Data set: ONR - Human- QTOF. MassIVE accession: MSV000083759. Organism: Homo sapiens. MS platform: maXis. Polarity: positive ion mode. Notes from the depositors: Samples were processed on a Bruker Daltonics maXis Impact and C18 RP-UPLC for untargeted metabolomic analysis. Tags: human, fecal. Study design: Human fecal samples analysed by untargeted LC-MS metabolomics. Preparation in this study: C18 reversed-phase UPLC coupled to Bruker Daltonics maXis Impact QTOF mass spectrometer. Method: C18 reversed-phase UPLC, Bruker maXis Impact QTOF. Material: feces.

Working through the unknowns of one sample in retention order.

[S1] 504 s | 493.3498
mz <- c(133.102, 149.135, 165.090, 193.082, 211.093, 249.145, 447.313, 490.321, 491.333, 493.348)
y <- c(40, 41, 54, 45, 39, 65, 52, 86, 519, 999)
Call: Tentative composition C27H50NaO6+.

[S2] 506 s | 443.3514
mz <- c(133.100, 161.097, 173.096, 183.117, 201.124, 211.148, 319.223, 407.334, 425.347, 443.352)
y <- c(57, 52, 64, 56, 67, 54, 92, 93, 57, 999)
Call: Ion formula C29H47O3+; adduct and structure open.

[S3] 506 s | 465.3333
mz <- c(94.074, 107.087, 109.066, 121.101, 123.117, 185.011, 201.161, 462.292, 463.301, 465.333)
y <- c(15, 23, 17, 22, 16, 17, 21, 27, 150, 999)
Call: Ion formula C29H46NaO3+; adduct and structure open. This ion alone may not settle the call.

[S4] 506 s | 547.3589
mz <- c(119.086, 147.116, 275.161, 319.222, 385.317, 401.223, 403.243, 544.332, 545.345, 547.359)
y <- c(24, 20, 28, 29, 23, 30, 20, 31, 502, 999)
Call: Tentative composition C30H52NaO7+. A better scan would help confirm this.

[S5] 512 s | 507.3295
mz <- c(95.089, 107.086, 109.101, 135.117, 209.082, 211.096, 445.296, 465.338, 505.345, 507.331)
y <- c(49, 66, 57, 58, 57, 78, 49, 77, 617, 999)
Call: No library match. No formula scored well. By mass alone: 135.117 C10H15+, 109.101 C8H13+.

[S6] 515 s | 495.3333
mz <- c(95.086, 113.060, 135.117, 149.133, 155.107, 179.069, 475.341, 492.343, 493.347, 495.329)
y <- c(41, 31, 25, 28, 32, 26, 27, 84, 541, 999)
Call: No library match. No formula scored well. By mass alone: 155.107 C9H15O2+, 149.133 C11H17+, 95.086 C7H11+.

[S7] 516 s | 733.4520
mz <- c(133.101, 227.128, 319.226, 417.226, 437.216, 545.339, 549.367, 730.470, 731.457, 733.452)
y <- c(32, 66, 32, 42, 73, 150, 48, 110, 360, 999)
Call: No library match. No formula scored well. By mass alone: 133.101 C10H13+.

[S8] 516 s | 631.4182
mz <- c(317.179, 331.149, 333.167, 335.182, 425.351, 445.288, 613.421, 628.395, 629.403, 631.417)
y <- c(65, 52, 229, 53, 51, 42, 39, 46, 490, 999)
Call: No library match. No formula scored well.

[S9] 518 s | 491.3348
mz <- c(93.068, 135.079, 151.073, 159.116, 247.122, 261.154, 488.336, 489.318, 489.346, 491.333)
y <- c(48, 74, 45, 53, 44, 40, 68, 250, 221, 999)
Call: Tentative composition C27H48NaO6+. A better scan would help confirm this.

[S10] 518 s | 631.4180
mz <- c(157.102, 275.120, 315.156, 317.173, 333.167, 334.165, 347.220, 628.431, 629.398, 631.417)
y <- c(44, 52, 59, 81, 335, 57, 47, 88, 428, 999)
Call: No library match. No formula scored well. By mass alone: 157.102 C12H13+.

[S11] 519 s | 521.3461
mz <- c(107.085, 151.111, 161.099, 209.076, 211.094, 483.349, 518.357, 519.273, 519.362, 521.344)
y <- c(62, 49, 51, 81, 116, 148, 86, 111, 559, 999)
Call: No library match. No formula scored well. By mass alone: 107.085 C8H11+.

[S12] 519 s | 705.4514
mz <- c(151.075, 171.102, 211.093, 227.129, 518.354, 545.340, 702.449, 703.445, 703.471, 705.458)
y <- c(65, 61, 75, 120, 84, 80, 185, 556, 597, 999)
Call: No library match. No formula scored well. By mass alone: 171.102 C9H15O3+.

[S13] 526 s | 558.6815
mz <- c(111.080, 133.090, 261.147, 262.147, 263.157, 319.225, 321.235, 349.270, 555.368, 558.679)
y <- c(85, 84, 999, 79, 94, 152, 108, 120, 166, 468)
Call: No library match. No formula scored well.

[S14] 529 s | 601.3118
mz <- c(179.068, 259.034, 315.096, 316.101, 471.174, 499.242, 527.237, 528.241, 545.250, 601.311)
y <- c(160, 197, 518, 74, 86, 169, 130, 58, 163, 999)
ann <- c("C8H12NaO3+", "C8H13NaO6P+", "C12H21NaO6P+", NA, "C20H33NaO9P+ (loss of C8H18O)", "C23H41NaO8P+ (loss of C5H10O2)", "C24H41NaO9P+ (loss of C4H10O)", NA, "C24H43NaO10P+ (loss of C4H8)", "C28H51NaO10P+ precursor")
Call: Ion C28H51NaO10P+, likely [M+Na]+ of C28H51O10P; structure open.

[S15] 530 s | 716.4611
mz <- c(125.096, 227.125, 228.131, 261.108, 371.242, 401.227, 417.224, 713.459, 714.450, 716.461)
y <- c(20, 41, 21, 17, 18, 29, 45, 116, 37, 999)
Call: Tentative composition C34H70NO12S+. A better scan would help confirm this.

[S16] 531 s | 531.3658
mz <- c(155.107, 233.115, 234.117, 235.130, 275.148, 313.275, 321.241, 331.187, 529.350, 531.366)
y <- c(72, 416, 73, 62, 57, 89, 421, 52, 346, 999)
ann <- c("C9H15O2+", "C12H18NaO3+", NA, "C12H20NaO3+", "C13H23O6+", "C19H37O3+", "C18H34NaO3+", "C18H28NaO4+", NA, "C30H52NaO6+ precursor")
Call: Ion C30H52NaO6+, likely [M+Na]+ of C30H52O6; structure open.

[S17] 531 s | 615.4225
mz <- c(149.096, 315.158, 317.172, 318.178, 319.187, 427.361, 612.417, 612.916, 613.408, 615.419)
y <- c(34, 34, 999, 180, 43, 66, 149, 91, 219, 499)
ann <- c(NA, NA, "C17H26NaO4+", NA, "C17H28NaO4+", NA, NA, NA, NA, "C35H60NaO7+ precursor")
Call: Tentative composition C35H60NaO7+.
Ranked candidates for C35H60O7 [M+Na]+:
  CCCCCCCCC(O)C1CCC(C2CCC(C(O)CCCCC(=O)CCCCCCCC3=CC(C)OC3=O)O2)O1, p=6%
  CCCCCCCCCCCCC(O)C1CCC(C(O)CCCCC(=O)CC2CCCC(CC3=CC(C)OC3=O)O2)O1, p=5%
  CCCCCCCCCCCCC(O)C1CCC(C(O)CCCCCC(=O)CC2CCC(CC3=CC(C)OC3=O)O2)O1, p=4%
  other, p=85%

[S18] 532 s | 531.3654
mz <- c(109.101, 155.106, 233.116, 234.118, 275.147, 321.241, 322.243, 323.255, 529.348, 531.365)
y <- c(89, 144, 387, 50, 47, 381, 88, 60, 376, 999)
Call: Ion C30H52NaO6+, likely [M+Na]+ of C30H52O6; structure open.

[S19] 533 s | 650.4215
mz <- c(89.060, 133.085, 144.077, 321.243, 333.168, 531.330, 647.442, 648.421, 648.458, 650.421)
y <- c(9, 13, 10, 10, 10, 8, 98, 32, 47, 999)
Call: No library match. No formula scored well. By mass alone: 144.077 C5H10N3O2+, 89.060 C4H9O2+.

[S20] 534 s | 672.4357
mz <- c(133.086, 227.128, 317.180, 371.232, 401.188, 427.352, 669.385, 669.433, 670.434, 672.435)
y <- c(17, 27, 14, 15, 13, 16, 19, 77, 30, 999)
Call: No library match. No formula scored well. By mass alone: 133.086 C6H13O3+. Possible markers: 133.086 (polyethylene glycol unit).

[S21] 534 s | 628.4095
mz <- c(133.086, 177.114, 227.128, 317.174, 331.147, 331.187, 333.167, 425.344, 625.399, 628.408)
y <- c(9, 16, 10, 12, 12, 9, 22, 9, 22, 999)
ann <- c("C6H13O3+", NA, "C12H19O4+", "C19H25O4+", NA, NA, "C23H25S+", NA, NA, "C30H62NO10S+ precursor")
Call: Tentative composition C30H62NO10S+. A better scan would help confirm this.

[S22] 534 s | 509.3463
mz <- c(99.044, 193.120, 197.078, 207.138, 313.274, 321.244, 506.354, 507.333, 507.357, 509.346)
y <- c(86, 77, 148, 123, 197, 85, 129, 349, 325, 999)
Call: Tentative composition C29H49O7+. A better scan would help confirm this.

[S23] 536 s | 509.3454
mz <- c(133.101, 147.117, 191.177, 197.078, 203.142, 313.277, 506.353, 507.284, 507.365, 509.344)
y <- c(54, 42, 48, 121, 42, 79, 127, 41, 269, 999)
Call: Tentative composition C27H50NaO7+. A better scan would help confirm this.

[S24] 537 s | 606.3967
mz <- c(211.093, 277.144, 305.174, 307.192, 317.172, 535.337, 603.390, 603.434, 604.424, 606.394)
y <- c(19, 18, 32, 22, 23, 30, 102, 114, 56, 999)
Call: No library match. No formula scored well.

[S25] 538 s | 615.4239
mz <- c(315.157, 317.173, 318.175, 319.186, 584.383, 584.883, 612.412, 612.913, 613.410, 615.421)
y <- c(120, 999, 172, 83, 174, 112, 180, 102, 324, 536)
ann <- c("C17H24NaO4+", "C17H26NaO4+", NA, NA, NA, NA, NA, NA, NA, "C35H60NaO7+ precursor")
Call: Tentative composition C35H60NaO7+.
Ranked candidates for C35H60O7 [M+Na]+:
  CCCCCCCCC(O)C1CCC(C2CCC(C(O)CCCCC(=O)CCCCCCCC3=CC(C)OC3=O)O2)O1, p=6%
  CCCCCCCCCCCCC(O)C1CCC(C(O)CCCCC(=O)CC2CCCC(CC3=CC(C)OC3=O)O2)O1, p=5%
  CCCCCCCCCCCCC(O)C1CCC(C(O)CCCCCC(=O)CC2CCC(CC3=CC(C)OC3=O)O2)O1, p=4%
  other, p=85%

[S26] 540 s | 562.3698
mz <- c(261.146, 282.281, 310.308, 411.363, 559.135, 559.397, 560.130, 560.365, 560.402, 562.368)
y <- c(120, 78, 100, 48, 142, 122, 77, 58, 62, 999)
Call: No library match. No formula scored well.

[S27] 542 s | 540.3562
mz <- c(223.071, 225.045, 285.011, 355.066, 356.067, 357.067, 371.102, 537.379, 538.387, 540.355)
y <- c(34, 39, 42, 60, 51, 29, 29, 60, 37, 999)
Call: Tentative composition C26H54NO8S+. A better scan would help confirm this.

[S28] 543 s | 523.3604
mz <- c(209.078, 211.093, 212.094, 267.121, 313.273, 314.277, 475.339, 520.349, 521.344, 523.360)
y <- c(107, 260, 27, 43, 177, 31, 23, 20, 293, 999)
ann <- c("C9H14NaO4+", "C9H16NaO4+", NA, "C12H20NaO5+", "C19H37O3+", NA, "C27H48NaO5+ (loss of CH4O2)", NA, NA, "C28H52NaO7+ precursor")
Call: Ion formula C28H52NaO7+; adduct and structure open. Likely class: Glycerolipids.

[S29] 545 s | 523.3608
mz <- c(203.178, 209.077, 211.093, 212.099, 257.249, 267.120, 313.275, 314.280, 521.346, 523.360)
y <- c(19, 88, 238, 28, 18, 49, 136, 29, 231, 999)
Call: Ion formula C28H52NaO7+; adduct and structure open.

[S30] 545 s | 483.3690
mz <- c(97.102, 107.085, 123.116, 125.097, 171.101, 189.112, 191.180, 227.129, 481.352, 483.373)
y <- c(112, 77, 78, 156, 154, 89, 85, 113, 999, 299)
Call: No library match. Formula candidates: C28H51O6+, score 0.12. By mass alone: 107.085 C8H11+.

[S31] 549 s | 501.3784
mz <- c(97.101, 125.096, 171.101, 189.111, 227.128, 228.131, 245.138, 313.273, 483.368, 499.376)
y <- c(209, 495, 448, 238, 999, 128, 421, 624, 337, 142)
ann <- c("C7H13+", "C8H13O+", "C9H15O3+", "C9H17O4+", "C12H19O4+", NA, "C12H21O5+", "C19H37O3+ (loss of C9H16O4)", "C28H51O6+ (loss of H2O)", NA)
Call: Tentative composition C28H53O7+.

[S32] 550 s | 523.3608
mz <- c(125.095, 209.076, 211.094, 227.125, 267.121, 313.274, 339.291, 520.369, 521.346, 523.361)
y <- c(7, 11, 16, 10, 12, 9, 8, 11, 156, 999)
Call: Ion formula C28H52NaO7+; adduct and structure open.

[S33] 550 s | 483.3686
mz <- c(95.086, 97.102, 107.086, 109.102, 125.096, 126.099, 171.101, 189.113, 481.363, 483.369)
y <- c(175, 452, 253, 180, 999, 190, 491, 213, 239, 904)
ann <- c("C7H11+", "C7H13+", "C8H11+", "C8H13+", "C8H13O+", NA, "C9H15O3+", NA, NA, NA)
Call: Tentative composition C28H51O6+. This ion alone may not settle the call.

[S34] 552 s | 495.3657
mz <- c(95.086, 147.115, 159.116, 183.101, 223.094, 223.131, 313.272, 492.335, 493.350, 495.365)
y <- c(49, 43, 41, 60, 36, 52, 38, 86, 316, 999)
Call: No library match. No formula scored well. By mass alone: 159.116 C12H15+, 95.086 C7H11+.
